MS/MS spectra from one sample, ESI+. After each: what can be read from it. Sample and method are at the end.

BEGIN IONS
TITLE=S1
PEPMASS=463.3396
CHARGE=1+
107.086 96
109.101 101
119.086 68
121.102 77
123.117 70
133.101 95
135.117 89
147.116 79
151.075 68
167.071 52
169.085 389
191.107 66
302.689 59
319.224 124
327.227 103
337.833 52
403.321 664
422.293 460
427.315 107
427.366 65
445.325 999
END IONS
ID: Small ions: 147.116 C11H15+, 135.117 C10H15+, 133.101 C10H13+, 109.101 C8H13+, 107.086 C8H11+. Eluted at 423 s.

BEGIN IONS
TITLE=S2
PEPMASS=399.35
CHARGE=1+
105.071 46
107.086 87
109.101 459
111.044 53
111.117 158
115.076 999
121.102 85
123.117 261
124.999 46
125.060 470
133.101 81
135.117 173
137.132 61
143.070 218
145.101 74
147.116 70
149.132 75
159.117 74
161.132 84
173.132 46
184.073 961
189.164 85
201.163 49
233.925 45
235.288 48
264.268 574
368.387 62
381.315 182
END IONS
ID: Small ions: 135.117 C10H15+, 125.060 C7H9O2+, 123.117 C9H15+, 115.076 C6H11O2+, 109.101 C8H13+. Eluted at 424 s.

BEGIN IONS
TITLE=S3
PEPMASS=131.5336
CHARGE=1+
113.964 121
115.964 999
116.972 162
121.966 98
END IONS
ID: Reads as inorganic or metal-containing ion. Confidence 0.80. Eluted at 423 s.

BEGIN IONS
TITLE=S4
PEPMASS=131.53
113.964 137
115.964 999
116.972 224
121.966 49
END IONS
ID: Reads as inorganic or metal-containing ion. Confidence 0.80. Eluted at 429 s.

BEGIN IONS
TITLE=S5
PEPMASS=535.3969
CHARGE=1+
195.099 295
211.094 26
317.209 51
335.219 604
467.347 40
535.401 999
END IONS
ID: Unknown. Eluted at 422 s.

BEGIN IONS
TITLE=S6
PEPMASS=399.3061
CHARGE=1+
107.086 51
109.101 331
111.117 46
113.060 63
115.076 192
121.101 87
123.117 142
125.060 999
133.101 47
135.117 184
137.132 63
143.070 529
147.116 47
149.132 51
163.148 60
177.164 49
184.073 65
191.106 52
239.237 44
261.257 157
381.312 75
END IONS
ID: Small ions: 135.117 C10H15+, 125.060 C7H9O2+, 123.117 C9H15+, 115.076 C6H11O2+, 109.101 C8H13+. Eluted at 422 s.

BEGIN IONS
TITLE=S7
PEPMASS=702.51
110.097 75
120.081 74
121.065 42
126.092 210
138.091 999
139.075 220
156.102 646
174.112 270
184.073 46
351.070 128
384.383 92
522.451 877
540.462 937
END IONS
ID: Small ions: 126.092 C7H12NO+, 120.081 C8H10N+, 110.097 C7H12N+. Eluted at 431 s.

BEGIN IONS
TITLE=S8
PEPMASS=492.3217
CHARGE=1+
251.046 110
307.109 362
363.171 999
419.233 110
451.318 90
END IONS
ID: Not annotated. Eluted at 422 s.

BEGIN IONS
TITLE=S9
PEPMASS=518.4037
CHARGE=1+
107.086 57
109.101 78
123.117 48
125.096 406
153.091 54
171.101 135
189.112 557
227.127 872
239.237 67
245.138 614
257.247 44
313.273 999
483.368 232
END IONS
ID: Small ions: 125.096 C8H13O+, 109.101 C8H13+, 107.086 C8H11+. Eluted at 425 s.

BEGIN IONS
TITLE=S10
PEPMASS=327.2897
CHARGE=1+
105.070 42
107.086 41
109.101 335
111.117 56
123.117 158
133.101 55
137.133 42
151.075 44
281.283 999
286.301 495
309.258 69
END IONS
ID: Small ions: 123.117 C9H15+, 111.117 C8H15+, 109.101 C8H13+. Eluted at 421 s.

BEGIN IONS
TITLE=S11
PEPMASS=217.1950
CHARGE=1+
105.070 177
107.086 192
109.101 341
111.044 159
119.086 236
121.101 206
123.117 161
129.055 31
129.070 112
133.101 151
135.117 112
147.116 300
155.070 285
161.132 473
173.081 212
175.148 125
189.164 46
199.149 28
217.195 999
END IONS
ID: Possibly a dimer of the ion at 109.101. Small ions: 161.132 C12H17+, 147.116 C11H15+, 119.086 C9H11+, 109.101 C8H13+, 107.086 C8H11+. Eluted at 427 s.

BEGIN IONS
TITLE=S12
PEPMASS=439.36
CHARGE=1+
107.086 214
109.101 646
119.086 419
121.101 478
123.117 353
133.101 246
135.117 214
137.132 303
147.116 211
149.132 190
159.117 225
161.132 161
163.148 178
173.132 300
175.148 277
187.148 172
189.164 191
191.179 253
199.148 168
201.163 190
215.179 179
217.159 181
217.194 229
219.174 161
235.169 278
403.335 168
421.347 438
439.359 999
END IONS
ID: Ion formula probably C26H48NO4+. The selected precursor is its M+1 isotope peak. Confidence 0.65. Eluted at 426 s.

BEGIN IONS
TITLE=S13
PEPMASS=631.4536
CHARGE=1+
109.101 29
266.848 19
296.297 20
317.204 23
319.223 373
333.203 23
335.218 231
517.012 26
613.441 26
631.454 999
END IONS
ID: Small ions: 109.101 C8H13+. Eluted at 426 s.

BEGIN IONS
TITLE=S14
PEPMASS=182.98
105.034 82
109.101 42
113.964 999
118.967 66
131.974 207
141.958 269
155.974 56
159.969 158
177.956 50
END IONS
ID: Reads as inorganic or metal-containing ion. Confidence 0.80. Eluted at 432 s.

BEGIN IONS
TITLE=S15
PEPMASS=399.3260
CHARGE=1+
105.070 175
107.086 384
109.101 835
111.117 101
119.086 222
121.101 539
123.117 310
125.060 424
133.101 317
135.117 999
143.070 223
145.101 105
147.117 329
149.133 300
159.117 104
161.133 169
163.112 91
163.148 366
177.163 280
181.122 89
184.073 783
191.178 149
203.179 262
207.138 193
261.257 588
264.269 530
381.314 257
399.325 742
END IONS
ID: Small ions: 163.148 C12H19+, 135.117 C10H15+, 125.060 C7H9O2+, 109.101 C8H13+, 107.086 C8H11+. Eluted at 420 s.

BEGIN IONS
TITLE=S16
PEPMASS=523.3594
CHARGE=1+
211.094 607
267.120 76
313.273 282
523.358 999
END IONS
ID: No confident match or formula. Eluted at 424 s.

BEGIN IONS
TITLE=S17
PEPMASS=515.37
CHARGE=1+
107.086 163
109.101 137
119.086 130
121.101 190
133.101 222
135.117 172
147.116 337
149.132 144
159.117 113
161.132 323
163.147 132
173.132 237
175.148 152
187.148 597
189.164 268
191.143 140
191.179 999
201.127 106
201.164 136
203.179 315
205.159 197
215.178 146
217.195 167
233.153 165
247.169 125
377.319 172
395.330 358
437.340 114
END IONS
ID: Small ions: 173.132 C13H17+, 161.132 C12H17+, 147.116 C11H15+, 135.117 C10H15+, 133.101 C10H13+. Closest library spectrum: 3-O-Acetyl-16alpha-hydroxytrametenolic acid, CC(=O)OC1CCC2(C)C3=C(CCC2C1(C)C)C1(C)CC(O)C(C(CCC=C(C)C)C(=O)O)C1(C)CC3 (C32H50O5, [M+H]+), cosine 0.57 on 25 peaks; too weak to name it. Eluted at 428 s.

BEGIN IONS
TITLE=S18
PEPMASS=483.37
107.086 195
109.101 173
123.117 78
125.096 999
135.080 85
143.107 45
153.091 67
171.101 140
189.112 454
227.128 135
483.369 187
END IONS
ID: Small ions: 125.096 C8H13O+, 123.117 C9H15+, 109.101 C8H13+, 107.086 C8H11+. Eluted at 428 s.

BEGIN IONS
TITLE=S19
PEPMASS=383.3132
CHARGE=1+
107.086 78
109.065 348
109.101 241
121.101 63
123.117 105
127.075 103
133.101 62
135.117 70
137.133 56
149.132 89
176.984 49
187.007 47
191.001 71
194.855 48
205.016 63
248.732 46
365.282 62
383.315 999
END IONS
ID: Small ions: 149.132 C11H17+, 123.117 C9H15+, 109.101 C8H13+, 109.065 C7H9O+, 107.086 C8H11+. Eluted at 420 s.

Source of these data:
Organisms in the study include: Homo sapiens, Felis catus
Instrument: qExactive
Study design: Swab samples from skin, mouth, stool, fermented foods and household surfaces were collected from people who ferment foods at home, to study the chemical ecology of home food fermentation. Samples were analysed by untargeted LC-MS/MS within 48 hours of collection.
Extract: 70% methanol swab extract
Method: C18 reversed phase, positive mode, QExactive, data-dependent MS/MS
Title: Fermentation Festival Samples GNPS
